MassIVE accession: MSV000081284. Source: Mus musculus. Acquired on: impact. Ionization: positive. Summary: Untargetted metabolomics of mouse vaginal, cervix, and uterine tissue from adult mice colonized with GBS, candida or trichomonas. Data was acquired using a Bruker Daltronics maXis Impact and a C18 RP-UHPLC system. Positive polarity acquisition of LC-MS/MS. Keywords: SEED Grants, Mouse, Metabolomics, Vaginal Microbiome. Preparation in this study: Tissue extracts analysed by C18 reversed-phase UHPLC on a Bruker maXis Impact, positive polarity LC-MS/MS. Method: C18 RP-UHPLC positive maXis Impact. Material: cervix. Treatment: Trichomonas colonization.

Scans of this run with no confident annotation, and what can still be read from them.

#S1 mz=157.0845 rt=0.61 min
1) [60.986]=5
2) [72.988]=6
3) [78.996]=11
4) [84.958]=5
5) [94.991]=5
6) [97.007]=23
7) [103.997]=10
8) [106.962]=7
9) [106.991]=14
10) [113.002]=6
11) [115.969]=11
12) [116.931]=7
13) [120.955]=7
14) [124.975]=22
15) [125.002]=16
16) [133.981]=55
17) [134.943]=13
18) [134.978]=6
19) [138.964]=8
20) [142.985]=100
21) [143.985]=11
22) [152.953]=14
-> Tentative composition C6H14NaO3+. This spectrum alone may not be enough to confirm it. Some main peaks are unassigned, so the spectrum may be mixed.

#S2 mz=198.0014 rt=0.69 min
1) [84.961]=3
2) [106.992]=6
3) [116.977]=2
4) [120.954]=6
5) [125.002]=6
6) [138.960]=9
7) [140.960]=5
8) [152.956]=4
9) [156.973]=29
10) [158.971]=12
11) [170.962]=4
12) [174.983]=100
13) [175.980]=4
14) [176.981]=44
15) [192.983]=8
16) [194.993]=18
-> Likely inorganic or metal-containing ion.

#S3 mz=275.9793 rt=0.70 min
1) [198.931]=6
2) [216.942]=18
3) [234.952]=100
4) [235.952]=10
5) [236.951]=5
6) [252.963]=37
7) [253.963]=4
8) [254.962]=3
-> Likely inorganic or metal-containing ion.

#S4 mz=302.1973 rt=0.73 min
1) [81.070]=11 <C6H9+>
2) [84.082]=5 <C5H10N+>
3) [101.023]=3
4) [102.092]=100 <C5H12NO+>
5) [103.094]=6
6) [123.117]=53 <C9H15+>
7) [124.121]=4
8) [128.109]=14
9) [184.170]=2
10) [194.911]=2
11) [212.921]=10
12) [214.906]=3
13) [230.929]=19
14) [231.931]=3
15) [232.926]=3
16) [239.936]=2
17) [248.942]=21
18) [250.937]=6
19) [260.916]=5
20) [263.907]=4
21) [266.952]=13
22) [267.949]=2
23) [269.921]=5
24) [275.901]=2
25) [292.900]=2
26) [302.198]=31 <precursor>
-> Likely formula C15H27NO5 ([M+H]+, ion C15H28NO5+). This scan alone may not settle the call.

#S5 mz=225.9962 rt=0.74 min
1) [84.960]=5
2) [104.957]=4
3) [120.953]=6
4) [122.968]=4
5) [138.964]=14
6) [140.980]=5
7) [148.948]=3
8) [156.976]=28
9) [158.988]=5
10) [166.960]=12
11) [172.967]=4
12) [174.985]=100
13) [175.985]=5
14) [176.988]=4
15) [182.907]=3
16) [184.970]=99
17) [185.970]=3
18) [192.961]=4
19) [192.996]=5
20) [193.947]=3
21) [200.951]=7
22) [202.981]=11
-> Likely inorganic or metal-containing ion.

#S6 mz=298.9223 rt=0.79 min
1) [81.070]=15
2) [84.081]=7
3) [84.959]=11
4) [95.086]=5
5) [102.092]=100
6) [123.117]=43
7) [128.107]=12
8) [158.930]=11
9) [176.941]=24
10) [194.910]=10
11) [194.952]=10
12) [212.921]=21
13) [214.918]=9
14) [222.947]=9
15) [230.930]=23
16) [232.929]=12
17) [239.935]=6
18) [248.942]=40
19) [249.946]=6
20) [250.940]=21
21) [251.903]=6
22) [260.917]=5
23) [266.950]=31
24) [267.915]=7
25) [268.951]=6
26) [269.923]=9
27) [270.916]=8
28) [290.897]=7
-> Likely inorganic or metal-containing ion.

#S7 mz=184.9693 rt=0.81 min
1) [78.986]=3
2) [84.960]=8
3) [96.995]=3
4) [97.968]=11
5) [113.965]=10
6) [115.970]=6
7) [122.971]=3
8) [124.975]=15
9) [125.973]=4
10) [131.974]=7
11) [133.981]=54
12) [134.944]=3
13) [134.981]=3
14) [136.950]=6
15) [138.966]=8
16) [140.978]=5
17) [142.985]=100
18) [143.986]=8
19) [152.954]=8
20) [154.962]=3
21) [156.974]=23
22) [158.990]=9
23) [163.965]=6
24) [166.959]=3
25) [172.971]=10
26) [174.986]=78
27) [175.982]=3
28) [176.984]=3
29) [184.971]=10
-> Likely inorganic or metal-containing ion.

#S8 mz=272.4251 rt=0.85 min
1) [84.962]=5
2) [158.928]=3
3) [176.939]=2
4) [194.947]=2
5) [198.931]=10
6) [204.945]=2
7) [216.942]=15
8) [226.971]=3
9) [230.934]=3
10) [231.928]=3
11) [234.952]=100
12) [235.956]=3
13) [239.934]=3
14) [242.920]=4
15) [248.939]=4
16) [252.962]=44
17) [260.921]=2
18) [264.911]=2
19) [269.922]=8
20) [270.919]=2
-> Likely inorganic or metal-containing ion.

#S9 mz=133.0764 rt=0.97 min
1) [77.039]=4 <C6H5+ phenyl>
2) [79.055]=8 <C6H7+>
3) [80.047]=2
4) [91.042]=3
5) [95.051]=2
6) [103.998]=4
7) [105.045]=7 <C6H5N2+>
8) [106.065]=15 <C7H8N+>
9) [117.043]=2
10) [118.053]=45 <C7H6N2+•>
11) [119.057]=3
12) [124.974]=2
13) [131.061]=17
14) [133.076]=100 <precursor>
-> Likely 5-Methylbenzimidazole, Cc1ccc2nc[nH]c2c1 (C8H8N2, [M+H]+).
Chance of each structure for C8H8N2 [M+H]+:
  5-Methylbenzimidazole, Cc1ccc2nc[nH]c2c1, p=0.71
  4-methyl-1H-benzimidazole, Cc1cccc2[nH]cnc12, p=0.08
  other, p=0.21

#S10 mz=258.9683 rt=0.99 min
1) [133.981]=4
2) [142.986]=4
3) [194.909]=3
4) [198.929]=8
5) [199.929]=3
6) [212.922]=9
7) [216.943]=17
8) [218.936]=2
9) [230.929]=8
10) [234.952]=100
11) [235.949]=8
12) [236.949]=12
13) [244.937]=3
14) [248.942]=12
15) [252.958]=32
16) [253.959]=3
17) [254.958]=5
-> Likely inorganic or metal-containing ion.

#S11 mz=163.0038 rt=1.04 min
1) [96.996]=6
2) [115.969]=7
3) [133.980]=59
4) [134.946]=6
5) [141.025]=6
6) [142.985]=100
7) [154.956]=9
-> Likely inorganic or metal-containing ion.

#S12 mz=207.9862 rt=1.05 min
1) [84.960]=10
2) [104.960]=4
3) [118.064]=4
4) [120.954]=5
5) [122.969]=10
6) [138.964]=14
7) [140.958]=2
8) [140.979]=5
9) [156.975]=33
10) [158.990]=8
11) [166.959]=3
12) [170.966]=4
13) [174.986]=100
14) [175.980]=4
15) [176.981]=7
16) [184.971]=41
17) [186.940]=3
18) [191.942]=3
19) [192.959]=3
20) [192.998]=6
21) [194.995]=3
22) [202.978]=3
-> Likely inorganic or metal-containing ion.

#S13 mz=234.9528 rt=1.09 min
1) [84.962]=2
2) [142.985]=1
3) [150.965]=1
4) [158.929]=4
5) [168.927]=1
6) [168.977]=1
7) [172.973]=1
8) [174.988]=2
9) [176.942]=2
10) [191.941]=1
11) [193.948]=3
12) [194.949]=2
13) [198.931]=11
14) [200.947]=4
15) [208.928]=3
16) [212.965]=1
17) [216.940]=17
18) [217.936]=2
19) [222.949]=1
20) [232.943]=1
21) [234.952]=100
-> Likely inorganic or metal-containing ion.

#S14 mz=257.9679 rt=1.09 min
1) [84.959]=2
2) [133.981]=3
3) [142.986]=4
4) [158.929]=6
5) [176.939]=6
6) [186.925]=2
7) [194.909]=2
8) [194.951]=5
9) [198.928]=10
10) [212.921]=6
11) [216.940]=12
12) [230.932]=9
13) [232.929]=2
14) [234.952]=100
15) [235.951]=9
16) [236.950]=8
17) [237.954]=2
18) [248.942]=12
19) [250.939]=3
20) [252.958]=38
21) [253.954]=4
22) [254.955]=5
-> Likely inorganic or metal-containing ion.

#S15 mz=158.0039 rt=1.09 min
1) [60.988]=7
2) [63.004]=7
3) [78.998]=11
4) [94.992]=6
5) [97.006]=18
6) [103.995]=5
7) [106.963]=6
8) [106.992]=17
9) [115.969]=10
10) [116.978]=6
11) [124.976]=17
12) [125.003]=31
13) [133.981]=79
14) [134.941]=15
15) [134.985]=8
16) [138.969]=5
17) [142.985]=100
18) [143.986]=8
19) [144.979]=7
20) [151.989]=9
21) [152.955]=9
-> Likely inorganic or metal-containing ion.
